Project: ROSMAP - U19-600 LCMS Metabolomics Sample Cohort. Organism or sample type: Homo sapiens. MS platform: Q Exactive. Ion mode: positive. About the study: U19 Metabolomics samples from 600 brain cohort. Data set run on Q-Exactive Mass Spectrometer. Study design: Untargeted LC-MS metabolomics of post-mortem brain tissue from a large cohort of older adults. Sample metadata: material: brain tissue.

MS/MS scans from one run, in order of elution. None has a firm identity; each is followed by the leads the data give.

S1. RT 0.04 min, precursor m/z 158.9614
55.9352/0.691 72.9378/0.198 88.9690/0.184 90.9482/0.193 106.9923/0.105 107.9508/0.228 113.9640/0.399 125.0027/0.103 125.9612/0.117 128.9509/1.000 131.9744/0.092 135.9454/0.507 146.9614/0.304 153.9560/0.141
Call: Reads as inorganic or metal-containing ion. Confidence 0.80.

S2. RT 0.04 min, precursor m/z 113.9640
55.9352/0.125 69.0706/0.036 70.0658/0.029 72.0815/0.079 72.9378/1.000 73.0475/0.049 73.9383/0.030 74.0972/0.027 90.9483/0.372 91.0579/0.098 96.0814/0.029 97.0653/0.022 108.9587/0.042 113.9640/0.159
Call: Probably not a sample metabolite as such: iron adduct ion, FeC2H4NO+. Confidence 0.97.

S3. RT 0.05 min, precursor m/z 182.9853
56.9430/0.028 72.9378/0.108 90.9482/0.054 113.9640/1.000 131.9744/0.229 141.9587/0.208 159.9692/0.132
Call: Reads as inorganic or metal-containing ion. Confidence 0.80.

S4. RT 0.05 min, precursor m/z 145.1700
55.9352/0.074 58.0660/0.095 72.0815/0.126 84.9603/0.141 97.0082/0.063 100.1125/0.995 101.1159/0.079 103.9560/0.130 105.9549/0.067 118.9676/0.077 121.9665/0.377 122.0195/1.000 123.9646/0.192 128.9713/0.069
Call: Mass differences fit C2H7N to 100.1125. Main product ions: 100.1125 C6H14N+, 72.0815 C4H10N+, 58.0660 C3H8N+. C8H21N2+; most likely C8H20N2 as [M+H]+. No structure assigned. Some main peaks are unassigned, so the spectrum may be mixed.

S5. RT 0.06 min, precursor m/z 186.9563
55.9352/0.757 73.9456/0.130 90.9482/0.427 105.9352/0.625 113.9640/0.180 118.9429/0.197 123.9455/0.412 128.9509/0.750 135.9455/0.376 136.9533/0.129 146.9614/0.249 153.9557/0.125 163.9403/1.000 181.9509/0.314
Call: Reads as inorganic or metal-containing ion. Confidence 0.80.

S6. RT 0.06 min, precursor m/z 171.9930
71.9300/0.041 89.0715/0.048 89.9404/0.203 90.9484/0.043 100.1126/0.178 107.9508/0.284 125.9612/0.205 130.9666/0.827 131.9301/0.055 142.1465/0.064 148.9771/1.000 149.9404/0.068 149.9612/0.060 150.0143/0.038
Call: Reads as inorganic or metal-containing ion. Confidence 0.80.

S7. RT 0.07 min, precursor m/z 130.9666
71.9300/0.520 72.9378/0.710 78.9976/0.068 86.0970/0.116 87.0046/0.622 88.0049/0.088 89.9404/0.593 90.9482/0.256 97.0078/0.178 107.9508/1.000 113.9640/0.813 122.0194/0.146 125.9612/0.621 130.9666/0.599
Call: Probably not a sample metabolite as such: iron adduct ion, FeC2H5NO2+. Confidence 0.97.

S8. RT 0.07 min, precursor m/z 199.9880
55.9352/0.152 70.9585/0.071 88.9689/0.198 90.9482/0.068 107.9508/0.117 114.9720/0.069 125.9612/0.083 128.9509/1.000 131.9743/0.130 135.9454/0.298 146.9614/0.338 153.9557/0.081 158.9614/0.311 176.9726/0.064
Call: Reads as inorganic or metal-containing ion. Confidence 0.80.

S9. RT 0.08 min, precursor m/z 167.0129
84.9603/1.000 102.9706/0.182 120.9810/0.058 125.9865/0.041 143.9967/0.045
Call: Reads as inorganic or metal-containing ion. Confidence 0.80.

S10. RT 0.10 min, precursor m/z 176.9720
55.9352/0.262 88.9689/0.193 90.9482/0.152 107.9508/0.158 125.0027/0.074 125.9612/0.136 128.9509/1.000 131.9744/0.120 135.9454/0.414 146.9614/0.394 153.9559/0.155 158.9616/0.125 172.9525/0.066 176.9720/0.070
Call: Reads as inorganic or metal-containing ion. Confidence 0.80.

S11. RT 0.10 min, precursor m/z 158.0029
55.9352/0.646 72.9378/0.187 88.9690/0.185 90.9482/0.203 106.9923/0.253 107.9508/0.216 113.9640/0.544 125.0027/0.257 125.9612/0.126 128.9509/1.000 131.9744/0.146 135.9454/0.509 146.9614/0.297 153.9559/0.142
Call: Reads as inorganic or metal-containing ion. Confidence 0.80.

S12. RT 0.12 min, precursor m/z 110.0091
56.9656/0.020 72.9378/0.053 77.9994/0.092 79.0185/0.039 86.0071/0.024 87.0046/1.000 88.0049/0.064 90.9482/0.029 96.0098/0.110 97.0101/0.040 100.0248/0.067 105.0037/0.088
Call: Probably not a sample metabolite as such: magnesium adduct ion, MgC3H4NO2+. Confidence 0.94.

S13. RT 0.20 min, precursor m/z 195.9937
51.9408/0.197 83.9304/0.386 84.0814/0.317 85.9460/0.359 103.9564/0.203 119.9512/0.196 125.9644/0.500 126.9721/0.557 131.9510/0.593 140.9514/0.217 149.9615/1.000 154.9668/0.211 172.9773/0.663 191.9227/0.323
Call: Reads as inorganic or metal-containing ion. Confidence 0.80.

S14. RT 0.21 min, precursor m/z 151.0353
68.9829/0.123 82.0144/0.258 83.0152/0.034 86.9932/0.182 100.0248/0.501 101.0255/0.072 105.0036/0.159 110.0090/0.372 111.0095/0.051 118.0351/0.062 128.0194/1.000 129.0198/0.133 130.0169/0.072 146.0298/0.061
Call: Probably not a sample metabolite as such: magnesium adduct ion, MgC5H7N2O2+. Confidence 0.79.

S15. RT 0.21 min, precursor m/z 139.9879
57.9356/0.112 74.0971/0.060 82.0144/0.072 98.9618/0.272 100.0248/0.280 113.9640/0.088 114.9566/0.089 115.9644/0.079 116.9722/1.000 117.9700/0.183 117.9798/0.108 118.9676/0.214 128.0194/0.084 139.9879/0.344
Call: Reads as inorganic or metal-containing ion. Confidence 0.65.

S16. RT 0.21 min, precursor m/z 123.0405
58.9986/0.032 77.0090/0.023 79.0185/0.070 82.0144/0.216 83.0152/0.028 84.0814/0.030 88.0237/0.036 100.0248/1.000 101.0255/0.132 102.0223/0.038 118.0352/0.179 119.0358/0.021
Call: Probably not a sample metabolite as such: magnesium adduct ion, MgC4H7N2O+. Confidence 0.60.

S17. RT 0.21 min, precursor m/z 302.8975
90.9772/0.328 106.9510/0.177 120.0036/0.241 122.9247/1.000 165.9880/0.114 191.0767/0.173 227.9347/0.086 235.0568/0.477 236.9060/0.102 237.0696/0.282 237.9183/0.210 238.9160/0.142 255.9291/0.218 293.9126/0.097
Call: Reads as inorganic or metal-containing ion. Confidence 0.80.

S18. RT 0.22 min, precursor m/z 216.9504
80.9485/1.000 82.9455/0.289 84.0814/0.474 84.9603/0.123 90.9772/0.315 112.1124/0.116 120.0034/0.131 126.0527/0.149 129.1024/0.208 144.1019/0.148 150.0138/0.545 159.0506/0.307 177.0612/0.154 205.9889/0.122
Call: No confident formula. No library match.

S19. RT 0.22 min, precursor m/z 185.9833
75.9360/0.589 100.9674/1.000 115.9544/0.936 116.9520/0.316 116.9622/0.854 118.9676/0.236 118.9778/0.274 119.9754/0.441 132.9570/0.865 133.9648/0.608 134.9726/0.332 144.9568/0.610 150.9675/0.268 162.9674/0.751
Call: Reads as inorganic or metal-containing ion. Confidence 0.80.

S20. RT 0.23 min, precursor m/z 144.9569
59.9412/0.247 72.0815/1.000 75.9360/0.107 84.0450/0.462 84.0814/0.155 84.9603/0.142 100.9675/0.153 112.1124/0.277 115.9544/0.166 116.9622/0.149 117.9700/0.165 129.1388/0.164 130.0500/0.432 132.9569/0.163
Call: Reads as inorganic or metal-containing ion. This scan alone may not settle the call. Confidence 0.78.

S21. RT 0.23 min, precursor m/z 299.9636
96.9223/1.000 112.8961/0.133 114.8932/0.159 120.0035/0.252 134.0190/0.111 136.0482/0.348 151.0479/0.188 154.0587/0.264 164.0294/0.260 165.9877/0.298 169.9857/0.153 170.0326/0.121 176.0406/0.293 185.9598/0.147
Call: No confident formula. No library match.

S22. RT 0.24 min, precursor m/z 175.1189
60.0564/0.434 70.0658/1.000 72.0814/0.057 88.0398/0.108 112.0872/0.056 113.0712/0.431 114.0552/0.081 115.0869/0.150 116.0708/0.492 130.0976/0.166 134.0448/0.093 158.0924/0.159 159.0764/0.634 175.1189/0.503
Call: Mass differences fit NH3 to 158.0924, CH3NO to 130.0976. Assigned ions: 116.0708 C5H10NO2+, 70.0658 C4H8N+. Likely Arginine, NC(N)=NCCCC(N)C(=O)O (C6H14N4O2, [M+H]+). Confidence 0.87.
Structure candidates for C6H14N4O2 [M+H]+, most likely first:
- Arginine, NC(N)=NCCCC(N)C(=O)O (0.87)
- not listed (0.13)

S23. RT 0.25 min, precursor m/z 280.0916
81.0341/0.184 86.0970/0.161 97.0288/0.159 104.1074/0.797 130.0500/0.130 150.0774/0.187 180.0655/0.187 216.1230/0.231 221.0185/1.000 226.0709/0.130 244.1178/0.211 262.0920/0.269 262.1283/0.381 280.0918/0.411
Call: Mass differences fit C3H9N to 221.0185. Main product ions: 221.0185 C5H11NaO6P+, 130.0500 C5H8NO3+, 104.1074 C5H14NO+, 97.0288 C5H5O2+, 86.0970 C5H12N+, 81.0341 C5H5O+. Tentatively Glycero-3-phosphocholine, C[N+](C)(C)CCOP(=O)([O-])OCC(O)CO (C8H20NO6P, [M+Na]+). Confidence 0.59.
Structure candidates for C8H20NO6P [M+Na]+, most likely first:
- Glycero-3-phosphocholine, C[N+](C)(C)CCOP(=O)([O-])OCC(O)CO (0.59)
- not listed (0.41)

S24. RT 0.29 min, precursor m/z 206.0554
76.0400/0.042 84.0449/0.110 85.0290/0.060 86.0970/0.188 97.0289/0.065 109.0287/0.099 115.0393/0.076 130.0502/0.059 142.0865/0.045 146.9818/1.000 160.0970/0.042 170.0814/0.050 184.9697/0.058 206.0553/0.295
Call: Mass differences fit C3H9N to 146.9818. Main product ions: 146.9818 C2H5NaO4P+, 86.0970 C5H12N+. Tentatively Phosphocholine, C[N+](C)(C)CCOP(=O)([O-])O (C5H14NO4P, [M+Na]+). Confidence 0.58.
Structure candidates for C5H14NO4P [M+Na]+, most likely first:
- Phosphocholine, C[N+](C)(C)CCOP(=O)([O-])O (0.58)
- not listed (0.42)

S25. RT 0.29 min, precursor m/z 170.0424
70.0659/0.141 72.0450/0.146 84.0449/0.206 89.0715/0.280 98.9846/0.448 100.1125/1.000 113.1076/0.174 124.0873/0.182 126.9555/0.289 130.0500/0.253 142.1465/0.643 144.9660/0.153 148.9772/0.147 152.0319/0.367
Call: Mass differences fit H2O to 152.0319. Fragment formulas: 152.0319 C5H7NNaO3+, 130.0500 C5H8NO3+, 84.0449 C4H6NO+. C5H9NNaO4+; most likely C5H9NO4 as [M+Na]+. No structure assigned. Some main peaks are unassigned, so the spectrum may be mixed.

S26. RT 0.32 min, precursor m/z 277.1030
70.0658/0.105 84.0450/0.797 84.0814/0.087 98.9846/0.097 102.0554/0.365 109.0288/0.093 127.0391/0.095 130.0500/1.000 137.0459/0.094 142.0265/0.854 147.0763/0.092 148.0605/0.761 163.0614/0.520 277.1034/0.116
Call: Mass differences fit C5H7NO3 to 148.0605. Assigned ions: 148.0605 C5H10NO4+, 130.0500 C5H8NO3+, 84.0450 C4H6NO+. Tentatively .gamma.-Glutamyl-L-glutamic Acid, NC(CCC(=O)NC(CCC(=O)O)C(=O)O)C(=O)O (C10H16N2O7, [M+H]+). Confidence 0.59.
Structure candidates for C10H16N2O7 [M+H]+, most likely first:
- .gamma.-Glutamyl-L-glutamic Acid, NC(CCC(=O)NC(CCC(=O)O)C(=O)O)C(=O)O (0.59)
- Glu-glu, NC(CCC(=O)O)C(=O)NC(CCC(=O)O)C(=O)O (0.11)
- 2-[(4-amino-1-carboxy-4-oxobutyl)amino]pentanedioic acid, NC(=O)CCC(NC(CCC(=O)O)C(=O)O)C(=O)O (0.03)
- not listed (0.27)

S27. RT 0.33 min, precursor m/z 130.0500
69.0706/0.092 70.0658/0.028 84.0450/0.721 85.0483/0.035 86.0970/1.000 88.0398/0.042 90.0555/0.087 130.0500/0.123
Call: Mass differences fit CH2O2 to 84.0450. Fragments: 88.0398 C3H6NO2+, 84.0450 C4H6NO+. The ion is C5H8NO3+. Some main peaks are unassigned, so the spectrum may be mixed.

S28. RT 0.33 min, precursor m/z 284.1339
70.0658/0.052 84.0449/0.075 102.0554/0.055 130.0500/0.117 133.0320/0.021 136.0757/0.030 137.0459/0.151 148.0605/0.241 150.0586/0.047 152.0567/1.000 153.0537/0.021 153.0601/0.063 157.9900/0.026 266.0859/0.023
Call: Tentative composition C10H22NO8+. This ion alone may not settle the call. Confidence 0.75.

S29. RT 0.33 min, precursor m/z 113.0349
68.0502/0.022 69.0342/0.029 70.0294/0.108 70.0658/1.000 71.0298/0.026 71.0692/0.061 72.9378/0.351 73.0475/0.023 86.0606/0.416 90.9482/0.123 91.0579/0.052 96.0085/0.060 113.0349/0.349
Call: Mass differences fit HNCO to 70.0294. Assigned ions: 96.0085 C4H2NO2+, 70.0294 C3H4NO+. Tentative composition C4H5N2O2+. Some main peaks are unassigned, so the spectrum may be mixed.
